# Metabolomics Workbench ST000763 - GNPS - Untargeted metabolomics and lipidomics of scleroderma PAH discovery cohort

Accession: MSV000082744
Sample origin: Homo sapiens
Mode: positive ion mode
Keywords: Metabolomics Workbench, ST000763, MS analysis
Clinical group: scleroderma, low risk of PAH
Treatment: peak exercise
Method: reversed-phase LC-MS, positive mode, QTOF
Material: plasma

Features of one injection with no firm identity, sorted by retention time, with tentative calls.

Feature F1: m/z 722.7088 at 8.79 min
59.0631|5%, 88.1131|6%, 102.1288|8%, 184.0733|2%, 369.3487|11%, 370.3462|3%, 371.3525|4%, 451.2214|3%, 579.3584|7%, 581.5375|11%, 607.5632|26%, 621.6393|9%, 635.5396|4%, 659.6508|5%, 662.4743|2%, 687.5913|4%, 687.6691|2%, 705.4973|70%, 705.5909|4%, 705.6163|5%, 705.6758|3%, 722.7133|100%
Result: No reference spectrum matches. No confident formula. Fragments with one fitting formula: 102.1288 C6H16N+, 88.1131 C5H14N+.

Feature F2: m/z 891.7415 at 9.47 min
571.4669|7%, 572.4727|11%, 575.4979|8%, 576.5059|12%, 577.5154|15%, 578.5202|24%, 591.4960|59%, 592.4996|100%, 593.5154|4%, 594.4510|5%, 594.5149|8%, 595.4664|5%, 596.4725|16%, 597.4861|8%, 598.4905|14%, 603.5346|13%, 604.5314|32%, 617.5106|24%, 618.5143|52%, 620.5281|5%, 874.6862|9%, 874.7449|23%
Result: Ion formula probably C56H100NaO6+. This ion alone may not settle the call.

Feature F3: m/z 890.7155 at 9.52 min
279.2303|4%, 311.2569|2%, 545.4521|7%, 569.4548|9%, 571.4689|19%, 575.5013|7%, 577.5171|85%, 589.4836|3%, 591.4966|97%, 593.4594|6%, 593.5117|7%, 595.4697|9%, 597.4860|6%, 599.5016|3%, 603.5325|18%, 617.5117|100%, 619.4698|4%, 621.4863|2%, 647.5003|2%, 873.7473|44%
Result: Ion formula probably C57H96NO6+. This scan alone may not settle the call. (p = 0.86).
Peak formulas, by exact mass: 597.4860: C39H65O4+ | 593.4594: C39H61O4+ | 591.4966: C37H67O5+ | 577.5171: C37H69O4+ | 569.4548: C37H61O4+

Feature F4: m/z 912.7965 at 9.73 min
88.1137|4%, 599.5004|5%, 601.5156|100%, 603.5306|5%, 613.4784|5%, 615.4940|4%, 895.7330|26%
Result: Ion formula probably C58H106NO6+. This scan alone may not settle the call.

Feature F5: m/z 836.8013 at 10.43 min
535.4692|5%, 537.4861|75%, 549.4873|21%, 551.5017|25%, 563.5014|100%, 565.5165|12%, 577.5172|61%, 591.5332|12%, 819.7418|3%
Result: Ion formula probably C53H106NO5+.

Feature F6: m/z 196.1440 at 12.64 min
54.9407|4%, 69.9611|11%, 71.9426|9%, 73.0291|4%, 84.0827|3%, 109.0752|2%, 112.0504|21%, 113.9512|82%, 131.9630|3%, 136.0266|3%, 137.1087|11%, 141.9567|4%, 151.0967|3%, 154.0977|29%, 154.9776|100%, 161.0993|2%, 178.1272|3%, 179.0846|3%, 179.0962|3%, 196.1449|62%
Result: Ion formula probably C10H18N3O+. This ion alone may not settle the call. Much of the strong signal is not assigned to this ion.

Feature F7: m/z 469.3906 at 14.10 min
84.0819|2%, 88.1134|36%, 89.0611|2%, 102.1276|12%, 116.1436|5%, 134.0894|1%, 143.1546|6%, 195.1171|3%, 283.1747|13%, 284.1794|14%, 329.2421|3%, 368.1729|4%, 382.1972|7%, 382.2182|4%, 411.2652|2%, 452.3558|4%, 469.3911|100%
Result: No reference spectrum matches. No confident formula. Fragments with one fitting formula: 143.1546 C8H19N2+, 116.1436 C7H18N+, 102.1276 C6H16N+.

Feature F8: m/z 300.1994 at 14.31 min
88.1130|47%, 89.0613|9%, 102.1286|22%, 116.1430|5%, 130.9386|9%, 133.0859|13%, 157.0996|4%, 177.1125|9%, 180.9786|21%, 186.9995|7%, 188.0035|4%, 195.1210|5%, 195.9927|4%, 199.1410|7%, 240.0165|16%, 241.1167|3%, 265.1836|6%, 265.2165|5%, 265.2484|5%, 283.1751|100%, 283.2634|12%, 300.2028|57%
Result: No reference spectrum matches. Formula candidates: C16H30NO2S+ (score 0.10, explains 38%). Mass differences fit NH3 to 283.1751. Fragments with one fitting formula: 102.1286 C6H16N+, 88.1130 C5H14N+.

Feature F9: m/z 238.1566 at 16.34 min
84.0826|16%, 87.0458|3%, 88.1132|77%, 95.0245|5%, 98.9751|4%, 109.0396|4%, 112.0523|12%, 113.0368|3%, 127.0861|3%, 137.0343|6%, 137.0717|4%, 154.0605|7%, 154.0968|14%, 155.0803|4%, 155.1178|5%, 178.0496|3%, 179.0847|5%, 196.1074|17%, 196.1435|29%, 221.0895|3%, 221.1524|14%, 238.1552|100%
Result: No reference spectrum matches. No confident formula. Fragments with one fitting formula: 137.0717 C7H9N2O+, 95.0245 C4H3N2O+, 88.1132 C5H14N+.

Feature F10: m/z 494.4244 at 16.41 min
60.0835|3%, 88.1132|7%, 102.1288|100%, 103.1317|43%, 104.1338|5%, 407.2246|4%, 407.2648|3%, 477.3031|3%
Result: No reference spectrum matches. No confident formula. Fragments with one fitting formula: 102.1288 C6H16N+, 88.1132 C5H14N+.

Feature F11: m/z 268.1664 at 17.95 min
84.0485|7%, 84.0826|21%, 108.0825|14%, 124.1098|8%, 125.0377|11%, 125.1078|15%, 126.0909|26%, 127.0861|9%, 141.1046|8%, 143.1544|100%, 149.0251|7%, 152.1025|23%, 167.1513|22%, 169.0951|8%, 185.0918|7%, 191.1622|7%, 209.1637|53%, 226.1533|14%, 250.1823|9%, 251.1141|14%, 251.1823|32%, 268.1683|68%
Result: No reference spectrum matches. No confident formula. Fragments with one fitting formula: 143.1544 C8H19N2+, 125.1078 C7H13N2+.

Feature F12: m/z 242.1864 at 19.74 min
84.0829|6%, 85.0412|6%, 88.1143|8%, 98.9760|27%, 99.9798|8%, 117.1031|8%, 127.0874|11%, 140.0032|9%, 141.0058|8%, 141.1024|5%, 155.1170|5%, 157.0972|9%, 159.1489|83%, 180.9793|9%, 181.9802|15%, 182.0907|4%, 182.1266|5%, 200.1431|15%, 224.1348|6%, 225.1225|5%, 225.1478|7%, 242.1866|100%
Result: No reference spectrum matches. No confident formula. Fragments with one fitting formula: 127.0874 C6H11N2O+, 117.1031 C5H13N2O+.
